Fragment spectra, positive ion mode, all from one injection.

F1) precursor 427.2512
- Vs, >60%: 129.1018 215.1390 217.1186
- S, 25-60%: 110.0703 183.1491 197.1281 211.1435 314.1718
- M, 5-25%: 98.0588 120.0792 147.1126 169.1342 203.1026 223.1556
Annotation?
Ion C20H35N4O6+, likely [M+H]+ of C20H34N4O6; structure open. This scan alone may not settle the call. Confidence 0.91. RT = 2.3 min.
Peaks:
98.0588 C5H8NO+
110.0703 C5H8N3+
147.1126 C6H15N2O2+
169.1342 C9H17N2O+
203.1026 C8H15N2O4+
211.1435 C11H19N2O2+
215.1390 C10H19N2O3+
Candidates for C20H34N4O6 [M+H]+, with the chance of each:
0.07 CCC(C)C(N)C(=O)N1CCCC1C(=O)N1CCCC1C(=O)NC(C(=O)O)C(C)O (in silico)
0.04 CC(C)CC(N)C(=O)N1CCCC1C(=O)N1CCCC1C(=O)NC(C(=O)O)C(C)O (in silico)
0.89 something else

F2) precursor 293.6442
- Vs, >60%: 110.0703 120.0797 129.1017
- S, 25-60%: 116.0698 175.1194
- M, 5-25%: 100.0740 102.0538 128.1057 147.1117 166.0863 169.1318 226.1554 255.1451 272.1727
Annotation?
No annotation. RT = 3.8 min

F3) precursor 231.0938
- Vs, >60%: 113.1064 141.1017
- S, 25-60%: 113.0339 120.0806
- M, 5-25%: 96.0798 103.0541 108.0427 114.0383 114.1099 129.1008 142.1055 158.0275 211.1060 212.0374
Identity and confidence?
Not annotated. RT = 2.2 min

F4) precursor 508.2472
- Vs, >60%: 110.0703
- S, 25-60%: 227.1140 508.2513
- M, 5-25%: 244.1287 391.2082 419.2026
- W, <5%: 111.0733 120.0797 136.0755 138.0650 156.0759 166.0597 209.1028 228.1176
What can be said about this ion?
Ion C22H34N7O7+, likely [M+H]+ of C22H33N7O7; structure open. Class: Polypeptides. Confidence 0.90. RT = 2.0 min.
Peaks:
110.0703 C5H8N3+
156.0759 C6H10N3O2+
166.0597 C7H8N3O2+
391.2082 C18H27N6O4+
419.2026 C19H27N6O5+ loss of C3H7NO2
508.2513 C22H34N7O7+ precursor
Candidates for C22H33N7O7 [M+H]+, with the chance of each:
0.21 CCC(C)C(NC(=O)CNC(=O)C1CCC(=O)N1)C(=O)NC(Cc1cnc[nH]1)C(=O)NC(C)C(=O)O (in silico)
0.79 something else

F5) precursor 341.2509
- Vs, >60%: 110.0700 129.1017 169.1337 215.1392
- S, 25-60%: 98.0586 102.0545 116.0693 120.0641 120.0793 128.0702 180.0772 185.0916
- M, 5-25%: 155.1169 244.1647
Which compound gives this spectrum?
By mass alone: 120.0641 C4H10NO3+, 116.0693 C5H10NO2+, 102.0545 C4H8NO2+. Ranked ion formulas (unconfirmed): C17H33N4O3+, score 0.16. RT = 3.1 min

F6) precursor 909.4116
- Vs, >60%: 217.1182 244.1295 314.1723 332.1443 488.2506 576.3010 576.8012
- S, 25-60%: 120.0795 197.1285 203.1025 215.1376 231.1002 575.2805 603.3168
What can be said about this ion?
Ion C40H61N8O16+, likely [2M+H]+ of C20H30N4O8; structure open. Another ion of the same compound would help confirm this. Confidence 0.75. RT = 3.6 min

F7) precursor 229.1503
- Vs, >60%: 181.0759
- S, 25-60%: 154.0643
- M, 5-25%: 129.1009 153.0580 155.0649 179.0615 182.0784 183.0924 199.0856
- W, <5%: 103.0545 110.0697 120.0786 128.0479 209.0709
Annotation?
Best ion formula, uncertain: C11H21N2O3+. May be an in-source fragment. Much of the strong signal is not assigned to this ion. RT = 4.0 min

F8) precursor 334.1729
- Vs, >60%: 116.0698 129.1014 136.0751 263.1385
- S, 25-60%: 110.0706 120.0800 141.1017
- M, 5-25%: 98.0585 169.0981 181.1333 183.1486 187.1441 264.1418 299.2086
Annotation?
By mass alone: 116.0698 C5H10NO2+. Ranked ion formulas (unconfirmed): C17H24N3O4+, score 0.30. RT = 3.9 min

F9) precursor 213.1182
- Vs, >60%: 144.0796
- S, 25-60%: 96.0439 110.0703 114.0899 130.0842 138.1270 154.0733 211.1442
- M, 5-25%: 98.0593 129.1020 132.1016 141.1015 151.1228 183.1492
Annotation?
By mass alone: 151.1228 C9H15N2+. RT = 2.3 min

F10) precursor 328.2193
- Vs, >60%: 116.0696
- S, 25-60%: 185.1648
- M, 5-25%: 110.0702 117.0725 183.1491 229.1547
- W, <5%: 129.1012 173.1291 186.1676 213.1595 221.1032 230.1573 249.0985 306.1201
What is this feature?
[M+H]+ of C16H29N3O4; a weak lead is Ile-Val-Pro, CCC(C)C(N)C(=O)NC(C(=O)N1CCCC1C(=O)O)C(C)C or something close to it. Confidence 0.52. RT = 3.7 min.
Peaks:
110.0702 C5H8N3+
116.0696 C5H10NO2+
185.1648 C10H21N2O+
213.1595 C11H21N2O2+
Candidates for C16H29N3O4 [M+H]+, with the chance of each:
0.11 Val-Leu-Pro, CC(C)CC(NC(=O)C(N)C(C)C)C(=O)N1CCCC1C(=O)O
0.10 Val-Ile-Pro, CCC(C)C(NC(=O)C(N)C(C)C)C(=O)N1CCCC1C(=O)O
0.05 Ile-Val-Pro, CCC(C)C(N)C(=O)NC(C(=O)N1CCCC1C(=O)O)C(C)C
0.74 something else

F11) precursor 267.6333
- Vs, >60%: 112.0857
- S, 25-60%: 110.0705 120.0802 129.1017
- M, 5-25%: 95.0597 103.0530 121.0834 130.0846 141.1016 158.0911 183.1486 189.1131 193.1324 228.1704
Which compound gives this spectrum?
Unknown. RT = 2.9 min

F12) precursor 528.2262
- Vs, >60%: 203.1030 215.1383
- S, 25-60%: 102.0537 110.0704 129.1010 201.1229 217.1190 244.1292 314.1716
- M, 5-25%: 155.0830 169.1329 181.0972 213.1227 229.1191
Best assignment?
By mass alone: 102.0537 C4H8NO2+. RT = 3.5 min

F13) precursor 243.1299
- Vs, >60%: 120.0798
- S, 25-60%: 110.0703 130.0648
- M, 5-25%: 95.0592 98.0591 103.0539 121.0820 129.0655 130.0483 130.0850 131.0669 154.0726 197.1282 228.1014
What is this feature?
Ranked ion formulas (unconfirmed): C11H19N2O4+, score 0.25. RT = 2.9 min

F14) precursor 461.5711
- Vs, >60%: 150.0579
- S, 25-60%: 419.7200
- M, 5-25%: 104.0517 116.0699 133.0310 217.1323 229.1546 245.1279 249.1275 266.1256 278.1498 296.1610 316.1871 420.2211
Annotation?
By mass alone: 116.0699 C5H10NO2+. RT = 4.5 min

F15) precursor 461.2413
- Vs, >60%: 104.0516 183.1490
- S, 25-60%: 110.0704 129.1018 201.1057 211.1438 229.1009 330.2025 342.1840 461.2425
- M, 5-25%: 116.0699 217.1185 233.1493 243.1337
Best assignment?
By mass alone: 116.0699 C5H10NO2+. RT = 3.9 min

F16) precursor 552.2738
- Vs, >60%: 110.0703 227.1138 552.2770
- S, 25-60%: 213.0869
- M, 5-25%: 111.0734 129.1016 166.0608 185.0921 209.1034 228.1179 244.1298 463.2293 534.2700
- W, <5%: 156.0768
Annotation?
Ion C24H38N7O8+, likely [M+H]+ of C24H37N7O8; structure open. Confidence 0.76. RT = 2.9 min.
Peaks:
110.0703 C5H8N3+
156.0768 C6H10N3O2+
166.0608 C7H8N3O2+
185.0921 C8H13N2O3+
463.2293 C21H31N6O6+ loss of C3H7NO2
534.2700 C24H36N7O7+ loss of H2O
552.2770 C24H38N7O8+ precursor

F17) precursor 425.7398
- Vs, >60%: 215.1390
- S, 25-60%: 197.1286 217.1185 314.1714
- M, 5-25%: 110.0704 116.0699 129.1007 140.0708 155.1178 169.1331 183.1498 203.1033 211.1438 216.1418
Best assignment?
By mass alone: 116.0699 C5H10NO2+. RT = 2.5 min

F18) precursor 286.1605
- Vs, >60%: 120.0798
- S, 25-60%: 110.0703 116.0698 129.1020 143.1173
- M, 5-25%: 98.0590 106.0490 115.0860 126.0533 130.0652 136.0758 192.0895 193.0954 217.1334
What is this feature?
By mass alone: 116.0698 C5H10NO2+, 115.0860 C5H11N2O+, 106.0490 C3H8NO3+. RT = 3.0 min

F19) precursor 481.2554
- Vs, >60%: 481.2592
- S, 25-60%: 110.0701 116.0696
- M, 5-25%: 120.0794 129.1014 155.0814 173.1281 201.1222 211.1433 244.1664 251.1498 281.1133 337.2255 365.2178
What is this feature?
By mass alone: 116.0696 C5H10NO2+. RT = 4.4 min

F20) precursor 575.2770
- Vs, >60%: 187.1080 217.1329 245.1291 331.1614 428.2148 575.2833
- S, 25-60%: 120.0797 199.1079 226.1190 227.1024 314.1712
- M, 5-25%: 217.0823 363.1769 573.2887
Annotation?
[M+H]+ of C27H38N6O8; probably NC(=O)CCC(NC(=O)C1CCCN1C(=O)C1CCCN1C(=O)C(N)Cc1ccccc1)C(=O)NC(CO)C(=O)O or a near isomer. Class: Polypeptides. Confidence 0.73. RT = 2.6 min.
Peaks:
187.1080 C8H15N2O3+
199.1079 C9H15N2O3+
217.1329 C13H17N2O+
575.2833 C27H39N6O8+ precursor
Candidates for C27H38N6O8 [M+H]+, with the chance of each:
0.73 NC(=O)CCC(NC(=O)C1CCCN1C(=O)C1CCCN1C(=O)C(N)Cc1ccccc1)C(=O)NC(CO)C(=O)O
0.27 something else

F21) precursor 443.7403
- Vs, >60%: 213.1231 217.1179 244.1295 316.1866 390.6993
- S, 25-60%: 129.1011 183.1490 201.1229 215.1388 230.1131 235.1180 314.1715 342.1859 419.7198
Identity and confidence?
Unassigned. RT = 3.8 min

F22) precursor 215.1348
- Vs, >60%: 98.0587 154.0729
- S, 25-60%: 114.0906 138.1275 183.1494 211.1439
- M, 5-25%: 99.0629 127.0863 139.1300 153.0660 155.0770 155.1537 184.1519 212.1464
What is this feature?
By mass alone: 138.1275 C9H16N+. RT = 4.2 min

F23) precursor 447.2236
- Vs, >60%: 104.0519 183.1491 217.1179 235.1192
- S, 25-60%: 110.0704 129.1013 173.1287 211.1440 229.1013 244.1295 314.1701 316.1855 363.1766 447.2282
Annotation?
Ion C19H35N4O6S+, likely [M+H]+ of C19H34N4O6S; structure open. This scan alone may not settle the call. Confidence 0.89. RT = 3.7 min.
Peaks:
104.0519 C4H10NS+
110.0704 C5H8N3+
173.1287 C8H17N2O2+
211.1440 C11H19N2O2+
217.1179 C9H17N2O4+
447.2282 C19H35N4O6S+ precursor

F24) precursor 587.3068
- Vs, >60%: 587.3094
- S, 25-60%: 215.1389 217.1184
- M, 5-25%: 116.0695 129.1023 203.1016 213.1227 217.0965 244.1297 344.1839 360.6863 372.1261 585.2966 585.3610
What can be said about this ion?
By mass alone: 116.0695 C5H10NO2+. RT = 2.8 min

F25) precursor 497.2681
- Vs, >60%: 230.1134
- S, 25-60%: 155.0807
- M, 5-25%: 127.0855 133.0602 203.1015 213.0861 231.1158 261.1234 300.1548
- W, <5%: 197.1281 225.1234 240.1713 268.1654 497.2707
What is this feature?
[M+H]+ of C22H36N6O7; a weak lead is CCC(C)C(NC(=O)C1CCCN1C(=O)CN)C(=O)N1CCCC1C(=O)NC(CC(N)=O)C(=O)O or something close to it. Class: Polypeptides. Confidence 0.52. RT = 1.9 min.
Peaks:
127.0855 C6H11N2O+
133.0602 C4H9N2O3+
155.0807 C7H11N2O2+
230.1134 C9H16N3O4+
497.2707 C22H37N6O7+ precursor
Candidates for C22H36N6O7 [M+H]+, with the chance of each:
0.30 CCC(C)C(NC(=O)C1CCCN1C(=O)CN)C(=O)N1CCCC1C(=O)NC(CC(N)=O)C(=O)O
0.10 CC(C)CC(NC(=O)C1CCCN1C(=O)CN)C(=O)N1CCCC1C(=O)NC(CC(N)=O)C(=O)O (in silico)
0.60 something else

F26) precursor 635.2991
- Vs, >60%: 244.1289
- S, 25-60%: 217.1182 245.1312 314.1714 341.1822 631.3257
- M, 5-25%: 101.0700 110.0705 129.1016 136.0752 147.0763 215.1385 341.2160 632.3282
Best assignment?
By mass alone: 101.0700 C4H9N2O+. RT = 3.8 min

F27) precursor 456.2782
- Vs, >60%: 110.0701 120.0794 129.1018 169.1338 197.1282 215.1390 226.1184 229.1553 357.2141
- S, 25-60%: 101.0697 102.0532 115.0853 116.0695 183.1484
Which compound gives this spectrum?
By mass alone: 116.0695 C5H10NO2+, 115.0853 C5H11N2O+, 102.0532 C4H8NO2+, 101.0697 C4H9N2O+. RT = 4.5 min

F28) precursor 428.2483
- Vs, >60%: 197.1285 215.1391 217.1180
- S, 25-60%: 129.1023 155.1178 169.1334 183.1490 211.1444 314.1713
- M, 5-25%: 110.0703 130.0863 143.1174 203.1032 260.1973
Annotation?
No confident match or formula. RT = 2.4 min

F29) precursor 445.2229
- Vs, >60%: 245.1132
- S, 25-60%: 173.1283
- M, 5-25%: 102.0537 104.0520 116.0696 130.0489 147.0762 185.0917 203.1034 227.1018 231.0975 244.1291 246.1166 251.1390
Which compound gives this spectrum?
By mass alone: 116.0696 C5H10NO2+, 102.0537 C4H8NO2+. Ranked ion formulas (unconfirmed): C23H33N4O3S+, score 0.09. RT = 2.5 min

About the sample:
Organism or sample type: Photorhabdus or Xenorhabdus
Acquired on: impact
Preparation in this study: Bacterial cultures grown in two media, extracted with methanol, analysed by LC-MS/MS on a Bruker impact qTOF.
Extract: methanol
Material: bacterial culture extract
Method: Bruker impact qTOF LC-MS/MS
Dataset: PhotoXeno Thai screen
